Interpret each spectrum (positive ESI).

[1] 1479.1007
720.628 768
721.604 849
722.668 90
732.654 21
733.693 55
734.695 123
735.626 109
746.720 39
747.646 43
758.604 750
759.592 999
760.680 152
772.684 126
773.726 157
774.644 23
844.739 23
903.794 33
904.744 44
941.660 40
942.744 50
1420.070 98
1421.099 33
Best ion formula, uncertain: C81H158NO17P2+. Much of the strong signal is not assigned to this ion. Eluted at 53.7 min.

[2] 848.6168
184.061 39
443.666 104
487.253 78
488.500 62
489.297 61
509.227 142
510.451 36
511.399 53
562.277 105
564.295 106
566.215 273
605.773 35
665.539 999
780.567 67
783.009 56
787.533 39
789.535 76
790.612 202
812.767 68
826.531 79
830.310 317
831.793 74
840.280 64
Best ion formula, uncertain: C49H87NO8P+. Eluted at 54.5 min.
Peak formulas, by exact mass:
- 489.297: C25H46O7P+
- 780.567: C48H79NO5P+
- 790.612: C47H85NO6P+

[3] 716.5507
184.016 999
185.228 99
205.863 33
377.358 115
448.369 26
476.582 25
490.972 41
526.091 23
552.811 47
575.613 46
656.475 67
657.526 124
Best ion formula, uncertain: C40H77NO7P+. Eluted at 55.2 min.

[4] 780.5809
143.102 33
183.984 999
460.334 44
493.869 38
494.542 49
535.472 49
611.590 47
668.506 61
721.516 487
Best ion formula, uncertain: C45H81NO7P+. What was isolated is the M+2 isotope of that ion. Eluted at 56.8 min.

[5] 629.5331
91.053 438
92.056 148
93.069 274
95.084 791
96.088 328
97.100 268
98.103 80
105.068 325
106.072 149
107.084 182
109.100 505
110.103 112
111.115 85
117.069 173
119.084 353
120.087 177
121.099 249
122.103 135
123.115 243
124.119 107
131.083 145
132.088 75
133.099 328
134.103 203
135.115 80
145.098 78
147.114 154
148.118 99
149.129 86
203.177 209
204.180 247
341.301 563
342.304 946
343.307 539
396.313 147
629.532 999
Low-mass fragments fit 149.129 C6H17N2O2+, 117.069 C9H9+. No formula scored well. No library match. Eluted at 57.1 min.

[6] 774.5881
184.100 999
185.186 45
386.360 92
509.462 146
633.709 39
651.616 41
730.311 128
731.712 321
Best ion formula, uncertain: C46H80NO8+. This scan alone may not settle the call. Much of the strong signal is not assigned to this ion. Eluted at 58.0 min.

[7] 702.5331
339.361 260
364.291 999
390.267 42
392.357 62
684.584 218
Tentative formulas, best first: C39H78NO5P2+, score 0.10. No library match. Eluted at 58.9 min.

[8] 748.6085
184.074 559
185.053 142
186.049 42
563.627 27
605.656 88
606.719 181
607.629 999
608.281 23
Tentative formulas, best first: C45H82NO7+, score 0.38. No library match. Eluted at 59.6 min.

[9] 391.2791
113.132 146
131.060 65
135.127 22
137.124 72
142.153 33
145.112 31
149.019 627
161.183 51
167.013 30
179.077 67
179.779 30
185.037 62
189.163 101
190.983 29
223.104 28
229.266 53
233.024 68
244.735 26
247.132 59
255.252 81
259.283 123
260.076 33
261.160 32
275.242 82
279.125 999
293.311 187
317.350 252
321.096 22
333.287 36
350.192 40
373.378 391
Low-mass fragments fit 131.060 C8H7N2+, 113.132 C8H17+. No formula scored well. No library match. Eluted at 62.8 min.

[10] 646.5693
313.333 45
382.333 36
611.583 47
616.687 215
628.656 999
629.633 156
Likely inorganic or metal-containing ion. Confidence 0.65. Eluted at 63.0 min.

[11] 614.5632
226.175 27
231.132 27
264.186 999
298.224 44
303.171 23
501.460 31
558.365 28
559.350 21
Tentative formulas, best first: C37H77NO3P+, score 0.12. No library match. Eluted at 63.4 min.

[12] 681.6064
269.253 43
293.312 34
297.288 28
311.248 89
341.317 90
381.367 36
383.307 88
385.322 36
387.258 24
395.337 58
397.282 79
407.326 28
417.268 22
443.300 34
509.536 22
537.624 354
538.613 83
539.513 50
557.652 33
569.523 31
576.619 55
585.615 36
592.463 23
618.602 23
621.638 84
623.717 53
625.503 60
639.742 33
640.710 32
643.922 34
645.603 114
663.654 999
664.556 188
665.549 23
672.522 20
Likely inorganic or metal-containing ion. Confidence 0.65. Eluted at 63.7 min.

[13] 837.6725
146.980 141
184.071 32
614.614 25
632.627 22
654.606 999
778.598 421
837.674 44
Best ion formula, uncertain: C50H94O7P+. Another ion of the same compound would help confirm this. Confidence 0.59. Eluted at 64.3 min.

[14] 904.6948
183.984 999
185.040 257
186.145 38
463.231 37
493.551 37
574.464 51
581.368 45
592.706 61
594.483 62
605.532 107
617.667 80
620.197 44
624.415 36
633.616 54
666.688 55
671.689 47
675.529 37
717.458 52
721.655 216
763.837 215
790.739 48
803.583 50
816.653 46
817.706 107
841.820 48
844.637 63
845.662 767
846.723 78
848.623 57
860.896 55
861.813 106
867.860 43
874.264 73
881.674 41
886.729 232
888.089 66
Best ion formula, uncertain: C50H97NO10P+. What was isolated is the M+2 isotope of that ion. Eluted at 64.5 min.

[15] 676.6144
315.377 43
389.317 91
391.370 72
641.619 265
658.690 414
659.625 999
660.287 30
Likely inorganic or metal-containing ion. Confidence 0.65. Eluted at 65.5 min.

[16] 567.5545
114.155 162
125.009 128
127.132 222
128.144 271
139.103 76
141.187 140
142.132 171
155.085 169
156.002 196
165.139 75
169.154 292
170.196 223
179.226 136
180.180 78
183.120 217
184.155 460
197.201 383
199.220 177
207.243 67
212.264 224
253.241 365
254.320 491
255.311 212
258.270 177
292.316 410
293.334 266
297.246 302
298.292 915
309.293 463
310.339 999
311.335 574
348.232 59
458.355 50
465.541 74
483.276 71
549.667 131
Low-mass fragments fit 165.139 C10H17N2+, 128.144 C8H18N+. No formula scored well. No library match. Eluted at 65.6 min.

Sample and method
Species: Homo sapiens
Instrument: LTQ Orbitrap Velos
Study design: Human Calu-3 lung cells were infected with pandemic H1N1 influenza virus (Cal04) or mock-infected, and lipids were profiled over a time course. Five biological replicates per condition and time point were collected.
Time: 7 h
Strain: Calu-3
Material: cultured lung cells, lipid extract
Extract: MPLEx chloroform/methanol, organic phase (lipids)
Treatment: pandemic H1N1 influenza virus (Cal04)
Method: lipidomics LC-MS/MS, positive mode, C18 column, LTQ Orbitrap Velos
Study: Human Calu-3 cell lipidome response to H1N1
Keywords: omics, lipidomics, H7N9
